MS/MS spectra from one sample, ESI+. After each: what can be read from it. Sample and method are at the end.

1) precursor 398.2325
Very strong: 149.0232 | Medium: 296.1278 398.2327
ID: Ion formula C24H32NO4+; adduct and structure open. Class: Benzene and substituted derivatives. Collision energy 27.5.
Peak assignments: 149.0232: C8H5O3+; 296.1278: C18H18NO3+; 398.2327: precursor

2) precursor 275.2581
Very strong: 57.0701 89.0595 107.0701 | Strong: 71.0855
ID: [M+H]+ of C16H34O3; probably 2-(2-dodecoxyethoxy)ethanol, CCCCCCCCCCCCOCCOCCO or a near isomer. Class: Organooxygen compounds. Collision energy 27.5.
Structure candidates for C16H34O3 [M+H]+, most likely first: 74% 2-(2-dodecoxyethoxy)ethanol, CCCCCCCCCCCCOCCOCCO; 26% not listed
Peak assignments: 57.0701: C4H9+; 71.0855: C5H11+; 107.0701: C4H11O3+

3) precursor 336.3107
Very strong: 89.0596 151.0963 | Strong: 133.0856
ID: [M+NH4]+ of C18H38O4; probably Triethylene Glycol Monododecyl Ether, CCCCCCCCCCCCOCCOCCOCCO or a near isomer. Collision energy 27.5.
Structure candidates for C18H38O4 [M+NH4]+, most likely first: 77% Triethylene Glycol Monododecyl Ether, CCCCCCCCCCCCOCCOCCOCCO; 5% 2-[2-(2-dodecan-2-yloxyethoxy)ethoxy]ethanol, CCCCCCCCCCC(C)OCCOCCOCCO; 4% 2-[2-(2-dodecan-3-yloxyethoxy)ethoxy]ethanol, CCCCCCCCCC(CC)OCCOCCOCCO; 14% not listed
Peak assignments: 151.0963: C6H15O4+

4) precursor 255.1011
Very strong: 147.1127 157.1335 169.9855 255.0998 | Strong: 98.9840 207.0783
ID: By mass alone: 157.1335 C8H17N2O+, 147.1127 C6H15N2O2+. Collision energy 27.5.

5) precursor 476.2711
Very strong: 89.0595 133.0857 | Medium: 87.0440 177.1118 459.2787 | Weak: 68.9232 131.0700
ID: Likely formula C19H38O12 ([M+NH4]+, ion C19H42NO12+). Collision energy 27.5.
Structure candidates for C19H38O12 [M+NH4]+, most likely first: 14% OCCOCCOCCOCCOCCOCCOCCOC1OCC(O)C(O)C1O (in silico); 3% OCCOCCOCCOCCOCCOCCOCCOC1OC(CO)C(O)C1O (in silico); 83% not listed
Peak assignments: 87.0440: C4H7O2+; 89.0595: C4H9O2+; 133.0857: C6H13O3+; 177.1118: C8H17O4+

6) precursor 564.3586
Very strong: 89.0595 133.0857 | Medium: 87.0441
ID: [M+NH4]+ of C24H50O13: dodecaethylene glycol, OCCOCCOCCOCCOCCOCCOCCOCCOCCOCCOCCOCCO. Collision energy 27.5.
Structure candidates for C24H50O13 [M+NH4]+, most likely first: 96% dodecaethylene glycol, OCCOCCOCCOCCOCCOCCOCCOCCOCCOCCOCCOCCO; 4% not listed
Peak assignments: 87.0441: C4H7O2+; 89.0595: C4H9O2+ (piece *CCOCCO); 133.0857: C6H13O3+ (piece *CCOCCOCCO)

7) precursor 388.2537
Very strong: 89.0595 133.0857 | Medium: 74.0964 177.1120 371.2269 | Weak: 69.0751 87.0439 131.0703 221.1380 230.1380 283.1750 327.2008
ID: Likely Octaethylene glycol, OCCOCCOCCOCCOCCOCCOCCOCCO (C16H34O9, [M+NH4]+). Collision energy 27.5.
Structure candidates for C16H34O9 [M+NH4]+, most likely first: 90% Octaethylene glycol, OCCOCCOCCOCCOCCOCCOCCOCCO; 10% not listed
Peak assignments: 87.0439: C4H7O2+; 89.0595: C4H9O2+ (piece *CCOCCO); 133.0857: C6H13O3+ (piece *CCOCCOCCO); 177.1120: C8H17O4+ (piece *CCOCCOCCOCCO); 371.2269: C16H35O9+

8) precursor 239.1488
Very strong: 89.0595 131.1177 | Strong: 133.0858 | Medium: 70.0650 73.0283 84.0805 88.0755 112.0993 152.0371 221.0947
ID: Ion formula probably C10H23O6+. Collision energy 27.5.

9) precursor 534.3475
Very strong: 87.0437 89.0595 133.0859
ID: Ion formula probably C23H52NO12+. This spectrum alone may not be enough to confirm it. Collision energy 27.5.
Peak assignments: 87.0437: C4H7O2+; 89.0595: C4H9O2+; 133.0859: C6H13O3+

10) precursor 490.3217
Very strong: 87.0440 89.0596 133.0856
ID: Likely formula C21H44O11 ([M+NH4]+, ion C21H48NO11+). Class: Organooxygen compounds. Collision energy 27.5.
Structure candidates for C21H44O11 [M+NH4]+, most likely first: 30% COCCOCCOCCOCCOCCOCCOCCOCCOCCOCCO; 3% OCCOCCOCCOCCOCCCOCCOCCOCCOCCOCCO (in silico); 3% CC(O)COCCOCCOCCOCCOCCOCCOCCOCCOCCO; 64% not listed
Peak assignments: 87.0440: C4H7O2+; 89.0596: C4H9O2+; 133.0856: C6H13O3+

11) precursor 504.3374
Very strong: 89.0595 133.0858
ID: [M+NH4]+ of C22H46O11; best candidate, uncertain: CCOCCOCCOCCOCCOCCOCCOCCOCCOCCOCCO. Collision energy 27.5.
Structure candidates for C22H46O11 [M+NH4]+, most likely first: 50% CCOCCOCCOCCOCCOCCOCCOCCOCCOCCOCCO; 4% CCC(O)COCCOCCOCCOCCOCCOCCOCCOCCOCCO; 46% not listed
Peak assignments: 89.0595: C4H9O2+; 133.0858: C6H13O3+

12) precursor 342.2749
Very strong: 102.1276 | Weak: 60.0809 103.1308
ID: By mass alone: 102.1276 C6H16N+. Tentative formulas, best first: C18H36N3O3+ (84% of fragment height). If right, neutral C18H35N3O3, [M+H]+. Collision energy 27.5.

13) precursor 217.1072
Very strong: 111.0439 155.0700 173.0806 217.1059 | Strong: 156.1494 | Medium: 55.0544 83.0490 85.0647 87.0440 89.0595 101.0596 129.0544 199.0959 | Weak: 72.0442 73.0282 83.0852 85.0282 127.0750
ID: [M+H]+ of C10H16O5; best candidate, uncertain: Lactone G (AA-DEG), O=C1CCCCC(=O)OCCOCCO1. Collision energy 27.5.
Structure candidates for C10H16O5 [M+H]+, most likely first: 61% Lactone G (AA-DEG), O=C1CCCCC(=O)OCCOCCO1; 39% not listed
Peak assignments: 55.0544: C4H7+; 83.0490: C5H7O+; 85.0282: C4H5O2+; 85.0647: C5H9O+; 87.0440: C4H7O2+; 89.0595: C4H9O2+; 101.0596: C5H9O2+; 111.0439: C6H7O2+; 127.0750: C7H11O2+; 129.0544: C6H9O3+; 155.0700: C8H11O3+; 173.0806: C8H13O4+; 199.0959: C10H15O4+; 217.1059: precursor

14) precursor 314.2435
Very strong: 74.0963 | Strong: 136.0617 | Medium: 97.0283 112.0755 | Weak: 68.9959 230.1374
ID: By mass alone: 112.0755 C6H10NO+, 97.0283 C5H5O2+, 74.0963 C4H12N+. Tentative formulas, best first: C16H32N3O3+ (66% of fragment height). Collision energy 27.5.

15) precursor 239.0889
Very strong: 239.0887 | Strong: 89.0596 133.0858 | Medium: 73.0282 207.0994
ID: Ion formula probably C10H16NaO5+. Collision energy 27.5.
Peak assignments: 73.0282: C3H5O2+; 89.0596: C4H9O2+; 133.0858: C6H13O3+; 239.0887: precursor
